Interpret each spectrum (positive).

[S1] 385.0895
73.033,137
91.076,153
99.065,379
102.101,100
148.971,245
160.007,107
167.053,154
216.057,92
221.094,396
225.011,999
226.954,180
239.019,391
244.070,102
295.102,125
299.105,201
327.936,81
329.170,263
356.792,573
Tentative composition C18H18NaO8+. Some main peaks are unassigned, so the spectrum may be mixed. Observed at 1643 s.

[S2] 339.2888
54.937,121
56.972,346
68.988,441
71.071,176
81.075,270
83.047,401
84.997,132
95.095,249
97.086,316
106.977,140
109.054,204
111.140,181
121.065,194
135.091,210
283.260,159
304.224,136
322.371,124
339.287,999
No formula scored well. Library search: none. Observed at 1644 s.

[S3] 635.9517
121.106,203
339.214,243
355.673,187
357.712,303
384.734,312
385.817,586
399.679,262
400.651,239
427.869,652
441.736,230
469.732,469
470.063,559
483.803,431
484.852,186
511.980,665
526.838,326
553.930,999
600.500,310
Reads as inorganic or metal-containing ion. Observed at 1644 s.

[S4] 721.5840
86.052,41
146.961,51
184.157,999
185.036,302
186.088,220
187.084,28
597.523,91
A weak lead: SM 34:0;O3, C39H81N2O7P, [M+H]+. A better scan would help confirm this. Observed at 1646 s.
Peak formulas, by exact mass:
186.088 = C5H17NO4P+
185.036 = C8H10O3P+

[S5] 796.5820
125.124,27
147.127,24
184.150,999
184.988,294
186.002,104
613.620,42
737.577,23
Tentative composition C43H84NNaO8P+. Some main peaks are unassigned, so the spectrum may be mixed. Observed at 1647 s.

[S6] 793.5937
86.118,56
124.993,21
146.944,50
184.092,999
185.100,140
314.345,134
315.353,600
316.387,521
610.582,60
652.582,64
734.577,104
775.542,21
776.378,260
Tentative composition C46H83NO7P+. What was isolated is the M+1 isotope of that ion. Observed at 1648 s.

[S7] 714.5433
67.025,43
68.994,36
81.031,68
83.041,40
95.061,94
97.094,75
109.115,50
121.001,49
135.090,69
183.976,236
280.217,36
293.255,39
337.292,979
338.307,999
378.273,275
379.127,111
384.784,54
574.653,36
Ion formula C40H77NO7P+; adduct and structure open. A better scan would help confirm this. Observed at 1648 s.

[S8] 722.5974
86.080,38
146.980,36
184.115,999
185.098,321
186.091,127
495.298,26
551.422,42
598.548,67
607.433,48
Tentative composition C40H83NO7P+. What was isolated is the M+2 isotope of that ion. Observed at 1650 s.

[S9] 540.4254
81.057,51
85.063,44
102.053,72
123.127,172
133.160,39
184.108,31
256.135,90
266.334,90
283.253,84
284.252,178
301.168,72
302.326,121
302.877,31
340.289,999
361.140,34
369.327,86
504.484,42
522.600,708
Tentative composition C31H58NO6+. A better scan would help confirm this. Some main peaks are unassigned, so the spectrum may be mixed. Observed at 1650 s.

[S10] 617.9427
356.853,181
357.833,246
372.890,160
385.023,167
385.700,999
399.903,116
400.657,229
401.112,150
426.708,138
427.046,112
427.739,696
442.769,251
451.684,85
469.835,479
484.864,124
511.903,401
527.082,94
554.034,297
Reads as inorganic or metal-containing ion. Observed at 1650 s.

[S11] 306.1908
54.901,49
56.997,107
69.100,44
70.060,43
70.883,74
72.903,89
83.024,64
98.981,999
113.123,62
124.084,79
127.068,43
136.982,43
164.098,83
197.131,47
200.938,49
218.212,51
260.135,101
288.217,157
No formula scored well. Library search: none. Observed at 1652 s.

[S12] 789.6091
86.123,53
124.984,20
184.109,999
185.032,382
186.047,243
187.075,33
Tentative composition C43H86N2O8P+. This ion alone may not settle the call. Observed at 1653 s.
Peak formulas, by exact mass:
185.032 = C3H10N2O5P+
184.109 = C6H19NO3P+

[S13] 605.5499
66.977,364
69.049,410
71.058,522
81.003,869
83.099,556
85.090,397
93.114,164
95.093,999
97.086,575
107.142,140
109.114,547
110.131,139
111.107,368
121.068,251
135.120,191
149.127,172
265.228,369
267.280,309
Tentative composition C39H73O4+. Observed at 1656 s.

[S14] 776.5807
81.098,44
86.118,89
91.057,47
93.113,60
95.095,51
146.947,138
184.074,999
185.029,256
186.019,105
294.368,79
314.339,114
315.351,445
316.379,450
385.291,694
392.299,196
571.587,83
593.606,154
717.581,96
Tentative composition C42H83NO9P+. Observed at 1658 s.

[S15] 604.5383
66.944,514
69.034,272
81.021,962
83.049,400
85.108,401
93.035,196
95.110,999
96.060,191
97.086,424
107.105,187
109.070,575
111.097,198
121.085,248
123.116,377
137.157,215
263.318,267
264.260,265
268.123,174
No formula scored well. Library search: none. Observed at 1659 s.

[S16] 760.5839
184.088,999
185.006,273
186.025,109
Probably PC 34:1, C42H82NO8P, as [M+H]+. A better scan would help confirm this. Observed at 1660 s.

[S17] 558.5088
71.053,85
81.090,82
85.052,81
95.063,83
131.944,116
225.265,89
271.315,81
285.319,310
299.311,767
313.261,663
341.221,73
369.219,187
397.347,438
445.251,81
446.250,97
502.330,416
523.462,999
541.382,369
Tentative composition C33H68NO5+. Some main peaks are unassigned, so the spectrum may be mixed. Observed at 1663 s.

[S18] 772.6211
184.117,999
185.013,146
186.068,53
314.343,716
Tentative composition C44H87NO7P+. Some main peaks are unassigned, so the spectrum may be mixed. Observed at 1664 s.

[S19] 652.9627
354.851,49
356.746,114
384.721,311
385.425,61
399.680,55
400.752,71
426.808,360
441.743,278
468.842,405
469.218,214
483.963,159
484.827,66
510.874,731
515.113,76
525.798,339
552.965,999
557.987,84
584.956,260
Reads as inorganic or metal-containing ion. Observed at 1664 s.

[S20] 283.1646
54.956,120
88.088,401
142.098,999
Tentative composition C14H23N2O4+. A better scan would help confirm this. Observed at 1664 s.
Structure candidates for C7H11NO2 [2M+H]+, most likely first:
1-morpholin-4-ylprop-2-en-1-one, C=CC(=O)N1CCOCC1 24%
something else 76%

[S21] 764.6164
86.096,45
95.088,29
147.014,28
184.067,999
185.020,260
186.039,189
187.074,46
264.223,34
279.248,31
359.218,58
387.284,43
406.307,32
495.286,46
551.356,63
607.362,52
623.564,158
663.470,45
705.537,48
Tentative composition C42H87NO8P+. Some main peaks are unassigned, so the spectrum may be mixed. Observed at 1664 s.

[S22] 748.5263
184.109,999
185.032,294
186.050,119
Tentative composition C43H75NO7P+. A better scan would help confirm this. Observed at 1664 s.
Peak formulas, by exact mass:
184.109 = C6H19NO3P+

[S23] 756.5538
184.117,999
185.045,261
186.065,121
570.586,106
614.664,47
Ion formula C42H79NO8P+; adduct and structure open. A better scan would help confirm this. Some main peaks are unassigned, so the spectrum may be mixed. Observed at 1665 s.

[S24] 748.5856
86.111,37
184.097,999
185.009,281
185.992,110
Probably PC 33:0, C41H82NO8P, as [M+H]+. A better scan would help confirm this. Observed at 1666 s.
Peak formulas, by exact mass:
184.097 = C9H14NO3+

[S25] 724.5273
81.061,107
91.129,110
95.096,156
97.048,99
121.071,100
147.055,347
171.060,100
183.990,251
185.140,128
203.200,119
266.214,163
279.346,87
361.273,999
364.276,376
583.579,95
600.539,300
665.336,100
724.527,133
Tentative composition C41H75NO7P+. Observed at 1666 s.
Peak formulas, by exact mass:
724.527 = precursor
361.273 = C23H37O3+
203.200 = C12H27O2+

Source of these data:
Source: Homo sapiens
MS platform: Orbitrap Eclipse
Material: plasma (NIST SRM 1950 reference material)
Method: MS/MS in quadrupole linear ion trap
Study: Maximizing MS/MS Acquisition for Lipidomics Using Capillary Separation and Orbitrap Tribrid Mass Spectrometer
